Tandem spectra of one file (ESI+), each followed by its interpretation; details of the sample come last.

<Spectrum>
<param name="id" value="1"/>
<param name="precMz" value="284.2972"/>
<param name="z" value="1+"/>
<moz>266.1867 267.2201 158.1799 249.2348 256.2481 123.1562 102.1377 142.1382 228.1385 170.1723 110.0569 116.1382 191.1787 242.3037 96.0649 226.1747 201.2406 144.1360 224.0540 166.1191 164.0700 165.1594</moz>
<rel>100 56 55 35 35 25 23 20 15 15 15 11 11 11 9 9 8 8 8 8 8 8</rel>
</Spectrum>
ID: Tentative composition C18H38NO+. Much of the strong signal is not assigned to this ion. RT = 1371 s

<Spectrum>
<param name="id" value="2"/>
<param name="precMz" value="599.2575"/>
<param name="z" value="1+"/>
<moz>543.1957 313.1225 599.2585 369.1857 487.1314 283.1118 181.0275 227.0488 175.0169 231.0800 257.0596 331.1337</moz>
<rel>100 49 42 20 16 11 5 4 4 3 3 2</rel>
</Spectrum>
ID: Losses from the precursor: C4H8 to 543.1957. Formula candidates: C29H45O9P2+ (score 0.12, explains 100%). RT = 1360 s

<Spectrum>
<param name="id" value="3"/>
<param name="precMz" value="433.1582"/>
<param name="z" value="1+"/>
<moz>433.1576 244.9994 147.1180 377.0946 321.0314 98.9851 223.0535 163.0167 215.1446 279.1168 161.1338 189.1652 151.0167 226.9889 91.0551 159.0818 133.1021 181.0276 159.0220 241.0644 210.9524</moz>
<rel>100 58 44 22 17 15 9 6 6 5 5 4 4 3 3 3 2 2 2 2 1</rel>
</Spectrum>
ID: Losses from the precursor: C4H8 to 377.0946. By mass alone: 161.1338 C12H17+, 147.1180 C11H15+. Formula candidates: C19H31O7P2+ (score 0.26, explains 98%). RT = 1332 s

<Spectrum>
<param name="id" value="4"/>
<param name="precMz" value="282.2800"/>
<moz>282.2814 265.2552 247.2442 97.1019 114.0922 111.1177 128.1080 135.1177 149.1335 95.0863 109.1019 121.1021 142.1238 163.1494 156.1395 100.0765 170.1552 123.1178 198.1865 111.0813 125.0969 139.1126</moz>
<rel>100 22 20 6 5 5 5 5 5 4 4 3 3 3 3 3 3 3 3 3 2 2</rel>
<ann>"precursor" "C18H33O+ loss of NH3" "C18H31+ loss of H2O + NH3" "C7H13+ loss of C11H23NO" "C6H12NO+ loss of C12H24" "C8H15+ loss of C10H21NO" "C7H14NO+ loss of C11H22" "C10H15+ loss of C8H21NO" "C11H17+ loss of C7H19NO" "C7H11+ loss of C11H25NO" "C8H13+ loss of C10H23NO" "C9H13+ loss of C9H23NO" "C8H16NO+ loss of C10H20" "" "C9H18NO+ loss of C9H18" "C5H10NO+ loss of C13H26" "C10H20NO+ loss of C8H16" "C9H15+ loss of C9H21NO" "C12H24NO+ loss of C6H12" "C7H11O+ loss of C11H25N" "C8H13O+ loss of C10H23N" "C9H15O+ loss of C9H21N"</ann>
</Spectrum>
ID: A weak lead: FA 18:1 amide, C18H35NO, [M+H]+. Confidence 0.53. RT = 1312 s

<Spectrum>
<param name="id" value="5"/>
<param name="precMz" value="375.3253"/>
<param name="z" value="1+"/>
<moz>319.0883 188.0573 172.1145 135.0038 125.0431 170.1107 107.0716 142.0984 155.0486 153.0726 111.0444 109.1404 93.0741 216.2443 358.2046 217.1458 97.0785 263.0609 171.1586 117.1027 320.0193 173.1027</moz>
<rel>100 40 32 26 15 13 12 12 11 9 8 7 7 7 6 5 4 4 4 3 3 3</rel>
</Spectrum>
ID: By mass alone: 142.0984 C6H12N3O+, 107.0716 C4H11O3+. RT = 1382 s

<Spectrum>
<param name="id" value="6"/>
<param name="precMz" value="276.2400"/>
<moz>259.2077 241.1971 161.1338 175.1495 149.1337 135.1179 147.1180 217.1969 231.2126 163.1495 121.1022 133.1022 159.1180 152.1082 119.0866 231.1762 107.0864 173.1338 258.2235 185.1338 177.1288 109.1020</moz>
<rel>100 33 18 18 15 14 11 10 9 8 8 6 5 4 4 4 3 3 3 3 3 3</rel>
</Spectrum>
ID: Not annotated. RT = 1325 s

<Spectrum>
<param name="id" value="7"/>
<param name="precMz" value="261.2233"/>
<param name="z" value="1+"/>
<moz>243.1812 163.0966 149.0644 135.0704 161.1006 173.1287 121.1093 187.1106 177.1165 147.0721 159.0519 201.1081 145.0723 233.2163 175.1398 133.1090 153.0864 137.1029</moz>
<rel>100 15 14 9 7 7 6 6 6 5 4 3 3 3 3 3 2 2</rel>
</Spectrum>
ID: Composition C18H29O+; not identified further. This scan alone may not settle the call. Much of the strong signal is not assigned to this ion. RT = 1355 s

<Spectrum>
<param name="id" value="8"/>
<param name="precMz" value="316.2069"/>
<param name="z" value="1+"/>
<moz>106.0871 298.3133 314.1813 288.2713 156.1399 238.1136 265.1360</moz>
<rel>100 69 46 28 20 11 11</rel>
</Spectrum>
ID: Tentative composition C18H31KNO+. Another ion of the same compound would help confirm this. RT = 1368 s

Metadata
Source: Mus musculus
Acquired on: LTQ Orbitrap Velos
Preparation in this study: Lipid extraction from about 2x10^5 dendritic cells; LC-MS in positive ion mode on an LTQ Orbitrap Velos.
Time: 4 h
Method: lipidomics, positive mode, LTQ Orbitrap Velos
Treatment: mock inoculum
Material: dendritic cells
Title: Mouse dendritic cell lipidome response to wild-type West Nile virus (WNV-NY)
Tags: omics, proteomics, West Nile virus
